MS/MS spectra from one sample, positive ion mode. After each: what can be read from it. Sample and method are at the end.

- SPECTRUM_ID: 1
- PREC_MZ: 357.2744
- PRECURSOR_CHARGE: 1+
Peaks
81.070: 7 = C6H9+
83.050: 3
83.086: 3
85.065: 4
93.070: 4 = C7H9+
95.050: 3
95.086: 8 = C7H11+
97.065: 3
97.102: 3
99.044: 4 = C5H7O2+
105.070: 3
107.086: 5 = C8H11+
109.065: 5 = C7H9O+
109.101: 5 = C8H13+
111.081: 4
112.076: 13 = C6H10NO+
119.086: 4
121.101: 3
123.081: 4
125.060: 3
125.096: 6
133.101: 4 = C10H13+
135.081: 4
137.060: 6 = C8H9O2+
151.075: 3
153.091: 4
169.159: 5 = C11H21O+ (loss of C8H16N2O3)
177.092: 4 = C11H13O2+ (loss of C8H24N2O2)
197.153: 5 = C12H21O2+ (loss of C7H16N2O2)
254.186: 5
254.211: 100 = C15H28NO2+ (loss of C4H9NO2)
255.214: 20
277.184: 3
295.195: 3
327.122: 4
341.144: 3
Ion formula probably C19H37N2O4+. Eluted at 3.5 min.
Ranked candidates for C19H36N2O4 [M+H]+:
  0.11 CCCCCCCC(=O)CCCC(=O)NCCC[N+](C)(C)CC(=O)[O-] (in silico)
  0.89 something else

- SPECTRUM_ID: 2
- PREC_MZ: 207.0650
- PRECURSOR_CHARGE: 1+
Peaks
81.070: 4
91.055: 12 = C7H7+ (loss of C4H4O4)
93.034: 5 = C6H5O+ (loss of C5H6O3)
93.070: 9 = C7H9+ (loss of C4H2O4)
95.050: 6 = C6H7O+ (loss of C5H4O3)
95.086: 4
99.044: 6 = C5H7O2+ (loss of C6H4O2)
105.070: 5 = C8H9+ (loss of C3H2O4)
106.042: 10 = C7H6O+•
107.086: 6 = C8H11+ (loss of C3O4)
119.049: 18 = C8H7O+ (loss of C3H4O3)
119.086: 4 = C9H11+ (loss of C2O4)
121.065: 17 = C8H9O+ (loss of C3H2O3)
121.101: 5
123.081: 10
125.060: 4 = C7H9O2+ (loss of C4H2O2)
133.101: 6
136.052: 7 = C8H8O2+•
147.044: 21 = C9H7O2+ (loss of C2H4O2)
147.117: 5
149.023: 5 = C8H5O3+ (loss of C3H6O)
149.060: 24 = C9H9O2+ (loss of C2H2O2)
149.096: 10
151.075: 15 = C9H11O2+ (loss of C2O2)
151.111: 4
153.091: 6
164.047: 22 = C9H8O3+•
174.031: 4 = C10H6O3+•
177.055: 11 = C10H9O3+ (loss of CH2O)
179.070: 28 = C10H11O3+ (loss of CO)
180.073: 4
181.086: 4
189.091: 42
190.094: 7
192.041: 11 = C10H8O4+•
207.065: 100 = C11H11O4+ precursor
Composition C11H11O4+; not identified further. Eluted at 3.9 min.

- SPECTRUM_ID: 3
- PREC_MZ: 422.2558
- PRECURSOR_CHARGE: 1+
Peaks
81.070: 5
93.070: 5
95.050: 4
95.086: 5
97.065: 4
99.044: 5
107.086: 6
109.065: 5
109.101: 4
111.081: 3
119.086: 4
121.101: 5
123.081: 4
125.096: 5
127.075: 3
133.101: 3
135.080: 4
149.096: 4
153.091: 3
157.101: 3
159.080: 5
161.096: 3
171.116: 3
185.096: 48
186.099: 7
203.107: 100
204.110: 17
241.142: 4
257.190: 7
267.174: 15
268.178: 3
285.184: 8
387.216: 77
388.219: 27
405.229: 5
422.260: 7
By mass alone: 107.086 C8H11+, 95.086 C7H11+. Formula: undetermined. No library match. Eluted at 3.7 min.

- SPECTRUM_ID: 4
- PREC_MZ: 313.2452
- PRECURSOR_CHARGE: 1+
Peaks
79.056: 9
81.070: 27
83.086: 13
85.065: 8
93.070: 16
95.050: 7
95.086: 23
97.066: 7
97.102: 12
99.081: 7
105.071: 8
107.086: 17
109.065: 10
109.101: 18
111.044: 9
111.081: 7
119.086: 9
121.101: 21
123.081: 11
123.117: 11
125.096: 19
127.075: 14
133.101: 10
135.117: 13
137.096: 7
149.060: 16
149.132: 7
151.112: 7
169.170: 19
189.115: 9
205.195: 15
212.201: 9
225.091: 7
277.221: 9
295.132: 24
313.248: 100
By mass alone: 111.081 C7H11O+, 111.044 C6H7O2+, 109.101 C8H13+, 109.065 C7H9O+, 107.086 C8H11+, 99.081 C6H11O+, 97.102 C7H13+, 95.086 C7H11+, 95.050 C6H7O+, 93.070 C7H9+, 85.065 C5H9O+, 83.086 C6H11+, 81.070 C6H9+. Formula: undetermined. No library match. Eluted at 3.9 min.

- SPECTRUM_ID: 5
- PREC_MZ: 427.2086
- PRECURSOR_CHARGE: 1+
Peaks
81.070: 4 = C6H9+
83.050: 4 = C5H7O+
85.065: 2 = C5H9O+
93.070: 5 = C7H9+
95.050: 3 = C6H7O+
95.086: 3 = C7H11+
97.065: 2 = C6H9O+
97.102: 2 = C7H13+
99.044: 4 = C5H7O2+
99.081: 2 = C6H11O+
101.060: 2 = C5H9O2+
105.070: 2 = C8H9+
107.086: 5 = C8H11+
109.065: 6 = C7H9O+
109.102: 2 = C8H13+
111.081: 2 = C7H11O+
119.086: 2 = C9H11+
121.101: 2 = C9H13+
123.081: 3
125.096: 5
127.075: 2 = C7H11O2+
133.101: 3 = C10H13+
135.080: 2 = C9H11O+
137.096: 2 = C9H13O+
149.023: 21 = C8H5O3+
149.096: 3 = C10H13O+
150.027: 2
153.091: 2 = C9H13O2+
163.112: 2 = C11H15O+
189.112: 3 = C9H17O4+
205.050: 4 = C11H9O4+
223.060: 3 = C11H11O5+
227.127: 4 = C12H19O4+
245.138: 6 = C12H21O5+ (loss of C11H11NaO)
279.086: 3 = C14H15O6+ (loss of C9H17Na)
427.209: 100 = C23H32NaO6+ precursor
Ion formula probably C23H32NaO6+. Eluted at 3.7 min.
Ranked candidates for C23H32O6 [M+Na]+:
  0.20 CC12CCC(=O)C=C1CCC1C2C(O)CC2(C)C1CCC21OCOC12COCO2
  0.05 CC(=O)OCC(=O)C1(O)C(O)CC2C3CCC4=CC(=O)CCC4(C)C3CCC21C
  0.75 something else

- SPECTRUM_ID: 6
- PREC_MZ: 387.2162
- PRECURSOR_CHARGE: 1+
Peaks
81.070: 7 = C6H9+
95.086: 2
99.044: 2
107.086: 3
125.096: 3
137.060: 2
159.080: 10 = C11H11O+
185.096: 46 = C13H13O+
186.099: 7
187.075: 100 = C12H11O2+
189.091: 3
197.096: 2
199.075: 6 = C13H11O2+ (loss of C10H20O3)
227.144: 3
252.150: 3
267.174: 7 = C19H23O+ (loss of C4H8O4)
269.153: 15 = C18H21O2+ (loss of C5H10O3)
284.258: 5
387.217: 3 = C23H31O5+ precursor
C23H31O5+; most likely C23H30O5 as [M+H]+. No structure assigned. Eluted at 3.8 min.

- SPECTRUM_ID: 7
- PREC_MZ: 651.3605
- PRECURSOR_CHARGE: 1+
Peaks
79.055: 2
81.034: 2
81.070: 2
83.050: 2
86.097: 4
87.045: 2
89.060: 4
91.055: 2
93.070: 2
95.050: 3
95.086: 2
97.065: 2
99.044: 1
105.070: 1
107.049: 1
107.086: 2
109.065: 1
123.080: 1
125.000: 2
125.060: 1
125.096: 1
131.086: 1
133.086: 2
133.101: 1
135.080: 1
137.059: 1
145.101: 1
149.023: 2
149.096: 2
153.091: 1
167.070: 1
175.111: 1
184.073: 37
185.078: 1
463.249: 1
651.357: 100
By mass alone: 133.086 C6H13O3+, 95.050 C6H7O+, 93.070 C7H9+, 89.060 C4H9O2+, 86.097 C5H12N+, 83.050 C5H7O+, 81.034 C5H5O+, 79.055 C6H7+. Formula: undetermined. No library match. Eluted at 3.5 min.

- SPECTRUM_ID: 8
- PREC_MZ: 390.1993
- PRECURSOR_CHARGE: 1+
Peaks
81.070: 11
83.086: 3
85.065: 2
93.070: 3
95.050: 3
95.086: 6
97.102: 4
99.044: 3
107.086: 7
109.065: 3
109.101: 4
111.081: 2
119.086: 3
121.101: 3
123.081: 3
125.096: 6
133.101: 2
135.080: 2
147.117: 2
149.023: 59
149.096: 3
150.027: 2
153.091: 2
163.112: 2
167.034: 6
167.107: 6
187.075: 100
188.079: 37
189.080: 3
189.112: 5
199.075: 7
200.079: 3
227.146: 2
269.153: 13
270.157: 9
By mass alone: 107.086 C8H11+, 95.086 C7H11+, 81.070 C6H9+. Formula: undetermined. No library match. Eluted at 3.8 min.

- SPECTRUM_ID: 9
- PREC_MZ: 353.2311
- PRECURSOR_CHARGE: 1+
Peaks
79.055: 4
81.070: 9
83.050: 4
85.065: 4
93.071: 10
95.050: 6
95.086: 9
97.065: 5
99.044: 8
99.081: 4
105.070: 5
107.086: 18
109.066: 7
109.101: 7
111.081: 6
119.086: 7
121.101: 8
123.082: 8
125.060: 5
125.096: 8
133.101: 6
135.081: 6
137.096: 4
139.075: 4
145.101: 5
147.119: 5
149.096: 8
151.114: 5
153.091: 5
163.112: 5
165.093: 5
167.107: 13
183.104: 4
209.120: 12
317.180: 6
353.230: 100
By mass alone: 145.101 C11H13+, 135.081 C9H11O+, 133.101 C10H13+, 121.101 C9H13+, 119.086 C9H11+, 111.081 C7H11O+, 109.101 C8H13+, 107.086 C8H11+, 105.070 C8H9+, 99.081 C6H11O+, 99.044 C5H7O2+, 97.065 C6H9O+, 95.086 C7H11+, 95.050 C6H7O+, 85.065 C5H9O+, 83.050 C5H7O+, 81.070 C6H9+, 79.055 C6H7+. Formula: undetermined. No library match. Eluted at 3.8 min.

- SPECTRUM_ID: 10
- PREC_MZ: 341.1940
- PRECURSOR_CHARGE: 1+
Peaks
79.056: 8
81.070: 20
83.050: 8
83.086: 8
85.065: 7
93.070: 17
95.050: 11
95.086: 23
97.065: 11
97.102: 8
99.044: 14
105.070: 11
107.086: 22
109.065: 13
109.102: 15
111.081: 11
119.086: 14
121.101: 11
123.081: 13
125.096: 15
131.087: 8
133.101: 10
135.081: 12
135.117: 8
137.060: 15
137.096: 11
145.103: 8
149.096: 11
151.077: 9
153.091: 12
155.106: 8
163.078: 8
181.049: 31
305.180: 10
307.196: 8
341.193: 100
By mass alone: 135.117 C10H15+, 135.081 C9H11O+, 133.101 C10H13+, 121.101 C9H13+, 119.086 C9H11+, 111.081 C7H11O+, 109.102 C8H13+, 109.065 C7H9O+, 107.086 C8H11+, 105.070 C8H9+, 99.044 C5H7O2+, 97.102 C7H13+, 97.065 C6H9O+, 95.086 C7H11+, 95.050 C6H7O+, 93.070 C7H9+, 85.065 C5H9O+, 83.086 C6H11+, 83.050 C5H7O+, 81.070 C6H9+. Ranked ion formulas (unconfirmed): C18H29O6+ (100% of fragment height). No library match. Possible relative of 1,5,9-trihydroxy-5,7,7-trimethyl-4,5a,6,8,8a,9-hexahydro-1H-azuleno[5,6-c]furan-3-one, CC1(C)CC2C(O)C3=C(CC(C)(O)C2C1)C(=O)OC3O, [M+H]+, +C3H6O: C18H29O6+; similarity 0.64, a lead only. Eluted at 3.8 min.

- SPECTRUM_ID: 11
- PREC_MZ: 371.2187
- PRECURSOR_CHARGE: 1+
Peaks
79.055: 7 = C6H7+
81.070: 16 = C6H9+
83.050: 6 = C5H7O+
83.086: 18 = C6H11+
93.070: 11 = C7H9+
95.050: 6 = C6H7O+
95.086: 22 = C7H11+
97.065: 7 = C6H9O+
97.102: 11 = C7H13+
99.044: 8 = C5H7O2+
107.086: 14 = C8H11+
109.065: 7 = C7H9O+
109.101: 11 = C8H13+
111.081: 13 = C7H11O+
119.086: 12 = C9H11+
121.101: 7 = C9H13+
123.081: 10
125.096: 19
133.101: 7 = C10H13+
135.081: 8 = C9H11O+
137.096: 7 = C9H13O+
139.075: 8 = C8H11O2+
145.101: 17 = C11H13+
157.101: 6 = C12H13+
165.091: 9 = C10H13O2+
175.097: 14 = C8H15O4+ (loss of C13H17Na)
189.112: 11 = C9H17O4+ (loss of C12H15Na)
195.117: 36 = C15H15+ (loss of C6H17NaO4)
196.120: 6
209.132: 17
236.156: 36 = C18H20+•
237.160: 10
251.179: 100 = C19H23+ (loss of C2H9NaO4)
252.183: 25
253.158: 11 = C18H21O+ (loss of C3H11NaO3)
371.220: 30 = C21H32NaO4+ precursor
Ion formula probably C21H32NaO4+. Eluted at 3.9 min.

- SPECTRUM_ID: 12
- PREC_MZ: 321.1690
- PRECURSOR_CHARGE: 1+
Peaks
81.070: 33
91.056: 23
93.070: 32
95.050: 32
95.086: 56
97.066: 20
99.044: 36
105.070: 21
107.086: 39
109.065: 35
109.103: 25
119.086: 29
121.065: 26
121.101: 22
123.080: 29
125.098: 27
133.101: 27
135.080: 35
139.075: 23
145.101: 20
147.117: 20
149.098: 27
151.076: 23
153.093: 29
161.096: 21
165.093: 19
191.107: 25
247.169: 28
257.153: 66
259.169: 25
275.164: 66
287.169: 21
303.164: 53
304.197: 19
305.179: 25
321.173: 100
Precursor loses CH2O2 to 275.164, CH2O2 + H2O to 257.153, C2H2O3 to 247.169. Ranked ion formulas (unconfirmed): C18H25O5+ (76% of fragment height). Top candidate: [M+H]+ of C18H24O5. Under C18H25O5+: peaks explained: 275.164 C17H23O3+, 259.169 C17H23O2+, 257.153 C17H21O2+, 247.169 C16H23O2+, 191.107 C12H15O2+, 161.096 C11H13O+, 151.076 C9H11O2+, 147.117 C11H15+, 145.101 C11H13+, 139.075 C8H11O2+, 135.080 C9H11O+, 133.101 C10H13+, 121.101 C9H13+, 121.065 C8H9O+, 119.086 C9H11+, 109.065 C7H9O+, 107.086 C8H11+, 105.070 C8H9+, 99.044 C5H7O2+, 95.086 C7H11+, 95.050 C6H7O+, 93.070 C7H9+, 81.070 C6H9+. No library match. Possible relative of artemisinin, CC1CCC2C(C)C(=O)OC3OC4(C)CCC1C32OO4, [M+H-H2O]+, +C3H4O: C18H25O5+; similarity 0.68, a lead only. Eluted at 3.6 min.

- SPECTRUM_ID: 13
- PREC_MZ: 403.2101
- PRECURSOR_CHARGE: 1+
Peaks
81.070: 8 = C6H9+
83.086: 13 = C6H11+
93.071: 6
95.049: 6 = C6H7O+
95.086: 9 = C7H11+
97.065: 5 = C6H9O+
97.102: 6 = C7H13+
99.044: 7 = C5H7O2+
107.086: 8 = C8H11+
109.065: 6 = C7H9O+
111.081: 11 = C7H11O+
123.081: 15
125.096: 11
141.091: 6 = C8H13O2+
143.070: 6 = C7H11O3+
151.075: 7 = C9H11O2+
157.088: 6
175.099: 12
189.115: 6
203.107: 7 = C13H15O2+
211.112: 7 = C15H15O+ (loss of C8H16O5)
213.115: 16
217.147: 5
225.128: 8 = C16H17O+ (loss of C7H14O5)
227.131: 10
231.126: 13
243.126: 7
245.142: 6
265.158: 100 = C19H21O+ (loss of C4H10O5)
266.162: 27
283.169: 13 = C19H23O2+ (loss of C4H8O4)
293.153: 44 = C20H21O2+ (loss of C3H10O4)
294.156: 14
385.209: 13
386.216: 6
387.202: 10
Ion formula probably C23H31O6+. Eluted at 3.5 min.

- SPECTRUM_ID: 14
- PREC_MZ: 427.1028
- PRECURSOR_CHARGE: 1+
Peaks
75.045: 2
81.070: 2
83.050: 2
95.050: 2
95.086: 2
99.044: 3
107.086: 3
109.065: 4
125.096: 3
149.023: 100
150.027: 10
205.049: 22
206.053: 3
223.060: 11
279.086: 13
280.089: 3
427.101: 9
Ranked ion formulas (unconfirmed): C23H15N4O5+ (96% of fragment height). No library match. Eluted at 3.6 min.

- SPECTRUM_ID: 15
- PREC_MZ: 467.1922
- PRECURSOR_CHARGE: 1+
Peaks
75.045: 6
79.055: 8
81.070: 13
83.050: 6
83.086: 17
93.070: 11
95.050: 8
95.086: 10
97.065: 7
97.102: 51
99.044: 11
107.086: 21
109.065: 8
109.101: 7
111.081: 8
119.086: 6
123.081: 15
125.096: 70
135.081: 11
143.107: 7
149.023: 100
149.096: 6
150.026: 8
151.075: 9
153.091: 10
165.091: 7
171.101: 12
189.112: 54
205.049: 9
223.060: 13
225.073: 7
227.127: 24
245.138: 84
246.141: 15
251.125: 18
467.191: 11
Ranked ion formulas (unconfirmed): C23H31O10+ (96% of fragment height); C24H27N4O6+ (100% of fragment height). Top candidate: [M+H]+ of C23H30O10. Under C23H31O10+: fragment formulas: 245.138 C12H21O5+, 227.127 C12H19O4+, 223.060 C11H11O5+, 205.049 C11H9O4+, 189.112 C9H17O4+, 171.101 C9H15O3+, 165.091 C10H13O2+, 153.091 C9H13O2+, 151.075 C9H11O2+, 149.096 C10H13O+, 149.023 C8H5O3+, 143.107 C8H15O2+, 135.081 C9H11O+, 119.086 C9H11+, 111.081 C7H11O+, 109.101 C8H13+, 109.065 C7H9O+, 107.086 C8H11+, 99.044 C5H7O2+, 97.102 C7H13+, 97.065 C6H9O+, 95.086 C7H11+, 95.050 C6H7O+, 93.070 C7H9+, 83.086 C6H11+, 83.050 C5H7O+, 81.070 C6H9+, 79.055 C6H7+, 75.045 C3H7O2+. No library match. Eluted at 3.5 min.

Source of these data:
Source given for the study: environmental samples
MS platform: Q-Exactive
Preparation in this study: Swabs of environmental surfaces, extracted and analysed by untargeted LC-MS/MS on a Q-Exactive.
Setting: human habitat
Material: environmental swab
Study: MS Human Habitat Group 2
